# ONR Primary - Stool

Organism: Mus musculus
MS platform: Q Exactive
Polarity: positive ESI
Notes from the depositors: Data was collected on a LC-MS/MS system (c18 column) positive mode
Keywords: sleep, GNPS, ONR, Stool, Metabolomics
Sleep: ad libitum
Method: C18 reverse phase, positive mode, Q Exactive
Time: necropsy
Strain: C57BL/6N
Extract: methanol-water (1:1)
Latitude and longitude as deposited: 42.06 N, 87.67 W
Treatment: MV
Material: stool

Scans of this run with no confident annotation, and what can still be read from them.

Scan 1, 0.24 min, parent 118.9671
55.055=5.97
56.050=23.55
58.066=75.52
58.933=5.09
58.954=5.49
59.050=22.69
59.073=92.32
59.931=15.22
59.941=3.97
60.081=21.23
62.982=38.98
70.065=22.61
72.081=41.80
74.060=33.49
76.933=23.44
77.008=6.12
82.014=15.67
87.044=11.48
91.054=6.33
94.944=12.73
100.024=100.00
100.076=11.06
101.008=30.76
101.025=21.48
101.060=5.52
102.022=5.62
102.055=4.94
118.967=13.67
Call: No confident match or formula.

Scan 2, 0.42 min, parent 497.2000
70.065=3.72
84.045=13.66 (C4H6NO+)
84.081=3.99
108.128=3.40
126.055=43.63 (C6H8NO2+)
138.055=100.00 (C7H8NO2+)
144.066=13.59 (C6H10NO3+)
168.065=31.88 (C8H10NO3+)
175.073=3.30
186.076=26.32 (C8H12NO4+)
204.087=53.47 (C8H14NO5+)
276.109=3.43
367.323=3.74
489.118=3.05
Call: [M+H]+ of C19H32N2O13; probably (NAG)(NAM)-None, CC(=O)NC1C(OC2C(CO)OC(O)C(NC(C)=O)C2OC(C)C(=O)O)OC(CO)C(O)C1O or a near isomer.
Chance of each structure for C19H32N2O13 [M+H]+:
  (NAG)(NAM)-None, CC(=O)NC1C(OC2C(CO)OC(O)C(NC(C)=O)C2OC(C)C(=O)O)OC(CO)C(O)C1O: 24%
  beta-MurNAc-(1->4)-GlcpNAc, CC(=O)NC1C(O)OC(CO)C(OC2OC(CO)C(O)C(OC(C)C(=O)O)C2NC(C)=O)C1O: 15%
  not listed: 61%

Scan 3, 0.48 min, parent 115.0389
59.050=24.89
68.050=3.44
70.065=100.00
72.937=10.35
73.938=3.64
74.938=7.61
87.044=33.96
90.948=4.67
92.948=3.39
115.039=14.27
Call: Mass differences fit CO to 87.044. Fragments with one fitting formula: 87.044 C4H7O2+, 59.050 C3H7O+.

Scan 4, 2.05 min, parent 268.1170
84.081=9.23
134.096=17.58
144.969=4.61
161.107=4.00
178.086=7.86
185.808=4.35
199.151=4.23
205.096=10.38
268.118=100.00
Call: Fragments with one fitting formula: 161.107 C10H13N2+, 134.096 C9H12N+, 84.081 C5H10N+. Often a marker: 84.081 (lysine or pipecolate immonium); isomers are possible.

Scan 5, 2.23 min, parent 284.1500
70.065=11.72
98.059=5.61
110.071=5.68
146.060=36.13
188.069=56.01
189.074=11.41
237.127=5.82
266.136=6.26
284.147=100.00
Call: Tentative formulas, best first: C15H18N5O+, score 0.81. Top candidate: [M+H]+ of C15H17N5O. Under C15H18N5O+: assigned ions: 146.060 C9H8NO+, 110.071 C5H8N3+, 98.059 C5H8NO+, 70.065 C4H8N+.

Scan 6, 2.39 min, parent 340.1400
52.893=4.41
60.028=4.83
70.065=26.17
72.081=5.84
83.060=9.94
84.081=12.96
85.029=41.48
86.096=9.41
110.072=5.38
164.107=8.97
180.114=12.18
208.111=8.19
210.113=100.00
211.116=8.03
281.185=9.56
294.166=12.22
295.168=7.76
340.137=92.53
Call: Tentative formulas, best first: C17H18N5O3+, score 0.84; C16H22NO7+, score 0.12. Top candidate: [M+H]+ of C17H17N5O3. Under C17H18N5O3+: main product ions: 208.111 C15H14N+, 180.114 C9H14N3O+, 164.107 C10H14NO+, 110.072 C5H8N3+, 86.096 C5H12N+, 85.029 C4H5O2+, 84.081 C5H10N+, 83.060 C4H7N2+, 72.081 C4H10N+, 70.065 C4H8N+.
